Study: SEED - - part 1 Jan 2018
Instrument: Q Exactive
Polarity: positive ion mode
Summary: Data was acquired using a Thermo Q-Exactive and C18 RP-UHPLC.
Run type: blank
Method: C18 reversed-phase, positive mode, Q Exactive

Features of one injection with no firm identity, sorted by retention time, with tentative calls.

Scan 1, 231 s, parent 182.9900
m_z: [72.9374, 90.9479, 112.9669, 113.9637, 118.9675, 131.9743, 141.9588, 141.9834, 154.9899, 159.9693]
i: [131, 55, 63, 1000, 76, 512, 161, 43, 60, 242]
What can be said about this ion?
Likely inorganic or metal-containing ion.

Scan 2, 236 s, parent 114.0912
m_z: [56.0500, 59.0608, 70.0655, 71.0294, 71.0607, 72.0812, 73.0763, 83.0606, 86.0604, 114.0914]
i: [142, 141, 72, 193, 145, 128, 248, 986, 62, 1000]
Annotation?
C6H12NO+; most likely C6H11NO as [M+H]+. No structure assigned. Some main peaks are unassigned, so the spectrum may be mixed.

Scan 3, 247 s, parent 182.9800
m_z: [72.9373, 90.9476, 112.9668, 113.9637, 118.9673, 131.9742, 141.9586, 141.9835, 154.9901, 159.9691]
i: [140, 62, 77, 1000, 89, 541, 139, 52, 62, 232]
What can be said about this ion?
Likely inorganic or metal-containing ion.

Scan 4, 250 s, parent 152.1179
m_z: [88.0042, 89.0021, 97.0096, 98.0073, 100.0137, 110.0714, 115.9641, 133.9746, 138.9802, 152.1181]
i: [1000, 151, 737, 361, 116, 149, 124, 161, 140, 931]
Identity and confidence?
The ion is C8H14N3+. A better scan would help confirm this. Some main peaks are unassigned, so the spectrum may be mixed.

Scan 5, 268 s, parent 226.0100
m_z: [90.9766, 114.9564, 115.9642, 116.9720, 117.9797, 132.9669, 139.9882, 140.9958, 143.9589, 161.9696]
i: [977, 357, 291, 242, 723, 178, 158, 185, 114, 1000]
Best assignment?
Likely inorganic or metal-containing ion.

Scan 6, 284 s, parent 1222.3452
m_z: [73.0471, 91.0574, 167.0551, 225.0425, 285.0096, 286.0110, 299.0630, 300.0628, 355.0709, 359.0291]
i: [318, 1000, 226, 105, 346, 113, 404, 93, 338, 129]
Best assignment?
Likely siloxane background ion.

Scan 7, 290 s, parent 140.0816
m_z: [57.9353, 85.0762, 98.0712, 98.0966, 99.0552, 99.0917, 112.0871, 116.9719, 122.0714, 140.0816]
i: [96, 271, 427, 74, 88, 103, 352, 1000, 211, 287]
annotation: [null, "C4H9N2+ loss of C2HNO", "C4H8N3+ loss of C2H2O", null, "C4H7N2O+ loss of C2H3N", null, "C5H10N3+ loss of CO", null, "C6H8N3+ loss of H2O", "precursor"]
What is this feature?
C6H10N3O+; most likely C6H9N3O as [M+H]+. No structure assigned. Class: Organonitrogen compounds.

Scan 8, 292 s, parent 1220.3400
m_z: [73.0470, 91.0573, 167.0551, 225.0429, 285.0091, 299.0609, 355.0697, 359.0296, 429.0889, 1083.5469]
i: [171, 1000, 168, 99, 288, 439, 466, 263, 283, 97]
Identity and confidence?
Likely siloxane background ion.

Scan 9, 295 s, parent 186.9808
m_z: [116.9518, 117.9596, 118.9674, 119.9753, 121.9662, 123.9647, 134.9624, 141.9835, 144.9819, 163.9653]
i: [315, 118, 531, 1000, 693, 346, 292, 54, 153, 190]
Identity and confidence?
Likely inorganic or metal-containing ion.

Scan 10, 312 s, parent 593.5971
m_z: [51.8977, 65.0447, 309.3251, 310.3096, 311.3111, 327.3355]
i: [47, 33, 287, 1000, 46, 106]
annotation: [null, null, "C20H41N2+", "C20H40NO+", null, "C20H43N2O+"]
What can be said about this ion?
Tentatively CCCCCCCCCCCCCCCCCC(=O)NCCNC(=O)CCCCCCCCCCCCCCCCC or a related isomer (C38H76N2O2, [M+H]+).
Possible structures for C38H76N2O2 [M+H]+ (probability): CCCCCCCCCCCCCCCCCC(=O)NCCNC(=O)CCCCCCCCCCCCCCCCC: 0.44; none of these: 0.56

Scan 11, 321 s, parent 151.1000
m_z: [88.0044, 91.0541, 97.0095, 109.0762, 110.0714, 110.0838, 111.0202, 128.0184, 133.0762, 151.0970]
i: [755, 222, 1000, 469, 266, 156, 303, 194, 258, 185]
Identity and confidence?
C7H11N4+; most likely C7H10N4 as [M+H]+. No structure assigned.

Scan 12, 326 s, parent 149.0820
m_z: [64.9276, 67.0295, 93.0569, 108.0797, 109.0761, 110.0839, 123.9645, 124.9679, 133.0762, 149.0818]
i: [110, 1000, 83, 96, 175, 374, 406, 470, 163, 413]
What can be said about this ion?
The ion is C7H9N4+.

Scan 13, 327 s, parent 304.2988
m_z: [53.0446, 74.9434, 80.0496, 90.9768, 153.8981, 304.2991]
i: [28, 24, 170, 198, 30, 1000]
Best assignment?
Ion formula probably C21H38N+.

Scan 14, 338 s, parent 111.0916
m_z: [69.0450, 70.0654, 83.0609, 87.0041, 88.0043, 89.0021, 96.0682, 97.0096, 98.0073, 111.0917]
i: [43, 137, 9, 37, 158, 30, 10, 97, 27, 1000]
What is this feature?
The ion is C6H11N2+.

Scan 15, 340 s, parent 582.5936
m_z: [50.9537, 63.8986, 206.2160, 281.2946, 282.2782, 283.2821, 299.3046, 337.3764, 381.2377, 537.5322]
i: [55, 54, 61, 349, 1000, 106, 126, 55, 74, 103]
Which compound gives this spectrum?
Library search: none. Ranked ion formulas (unconfirmed): C36H76N3O2+ 0.11.

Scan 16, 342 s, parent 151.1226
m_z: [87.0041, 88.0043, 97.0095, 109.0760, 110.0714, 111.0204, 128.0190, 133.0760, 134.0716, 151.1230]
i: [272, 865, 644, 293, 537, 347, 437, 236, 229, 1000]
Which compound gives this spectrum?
Ion formula probably C9H15N2+. The call may need more than this one scan. Some main peaks are unassigned, so the spectrum may be mixed.

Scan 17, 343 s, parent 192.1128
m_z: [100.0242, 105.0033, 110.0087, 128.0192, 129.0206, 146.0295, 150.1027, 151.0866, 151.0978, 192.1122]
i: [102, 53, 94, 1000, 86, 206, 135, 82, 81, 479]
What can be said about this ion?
Ion formula probably C10H14N3O+. Some main peaks are unassigned, so the spectrum may be mixed.

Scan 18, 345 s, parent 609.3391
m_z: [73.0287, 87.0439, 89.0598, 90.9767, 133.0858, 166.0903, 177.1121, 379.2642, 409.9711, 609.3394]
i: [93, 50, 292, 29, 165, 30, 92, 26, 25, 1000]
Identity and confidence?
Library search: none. No formula scored well.

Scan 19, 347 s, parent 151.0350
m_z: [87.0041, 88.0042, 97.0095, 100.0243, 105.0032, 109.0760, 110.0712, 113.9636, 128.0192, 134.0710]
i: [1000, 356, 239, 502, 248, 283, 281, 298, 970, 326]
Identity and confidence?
Reads as magnesium adduct ion (MgC5H7N2O2+).

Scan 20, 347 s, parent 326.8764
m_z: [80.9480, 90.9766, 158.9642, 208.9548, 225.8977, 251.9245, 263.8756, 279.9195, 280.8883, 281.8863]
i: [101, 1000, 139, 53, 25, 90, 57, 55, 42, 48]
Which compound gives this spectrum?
Likely inorganic or metal-containing ion.

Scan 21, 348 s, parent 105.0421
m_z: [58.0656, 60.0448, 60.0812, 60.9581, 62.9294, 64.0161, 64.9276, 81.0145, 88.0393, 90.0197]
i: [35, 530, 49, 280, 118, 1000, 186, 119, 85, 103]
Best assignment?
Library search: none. No formula scored well.

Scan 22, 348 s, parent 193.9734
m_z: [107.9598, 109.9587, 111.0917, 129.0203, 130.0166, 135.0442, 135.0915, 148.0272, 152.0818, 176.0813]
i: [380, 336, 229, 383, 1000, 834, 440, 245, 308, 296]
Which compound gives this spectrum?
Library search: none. No formula scored well.

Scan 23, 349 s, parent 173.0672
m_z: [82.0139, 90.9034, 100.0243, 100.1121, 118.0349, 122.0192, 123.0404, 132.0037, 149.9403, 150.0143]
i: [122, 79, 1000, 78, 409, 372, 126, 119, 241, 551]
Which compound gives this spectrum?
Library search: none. No formula scored well.

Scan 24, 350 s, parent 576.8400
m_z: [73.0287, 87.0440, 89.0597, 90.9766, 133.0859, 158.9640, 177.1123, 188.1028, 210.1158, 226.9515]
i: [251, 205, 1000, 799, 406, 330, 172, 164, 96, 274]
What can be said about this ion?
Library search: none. No formula scored well.

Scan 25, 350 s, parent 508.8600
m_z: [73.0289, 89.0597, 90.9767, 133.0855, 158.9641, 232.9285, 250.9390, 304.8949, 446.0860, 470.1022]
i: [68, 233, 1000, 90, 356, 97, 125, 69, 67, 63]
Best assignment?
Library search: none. No formula scored well.

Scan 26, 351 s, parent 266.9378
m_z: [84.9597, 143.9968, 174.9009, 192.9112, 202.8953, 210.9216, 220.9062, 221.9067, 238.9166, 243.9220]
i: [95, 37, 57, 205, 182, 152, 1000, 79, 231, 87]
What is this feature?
Likely inorganic or metal-containing ion.

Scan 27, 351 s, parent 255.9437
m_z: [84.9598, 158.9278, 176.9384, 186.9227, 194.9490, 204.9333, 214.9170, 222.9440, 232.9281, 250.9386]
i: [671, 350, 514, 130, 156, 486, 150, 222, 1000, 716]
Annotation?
Likely inorganic or metal-containing ion.

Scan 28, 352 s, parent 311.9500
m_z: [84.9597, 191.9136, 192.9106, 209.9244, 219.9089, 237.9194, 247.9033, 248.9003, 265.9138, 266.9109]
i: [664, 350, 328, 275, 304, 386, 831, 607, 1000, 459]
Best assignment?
Likely inorganic or metal-containing ion.

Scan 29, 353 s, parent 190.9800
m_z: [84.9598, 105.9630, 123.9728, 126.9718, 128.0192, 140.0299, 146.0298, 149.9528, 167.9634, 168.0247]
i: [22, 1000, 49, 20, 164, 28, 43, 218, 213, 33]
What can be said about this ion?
Likely inorganic or metal-containing ion.

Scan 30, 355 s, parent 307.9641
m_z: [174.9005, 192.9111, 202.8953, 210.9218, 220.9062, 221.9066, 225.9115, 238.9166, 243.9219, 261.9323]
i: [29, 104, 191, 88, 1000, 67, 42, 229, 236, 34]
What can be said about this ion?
Likely inorganic or metal-containing ion.
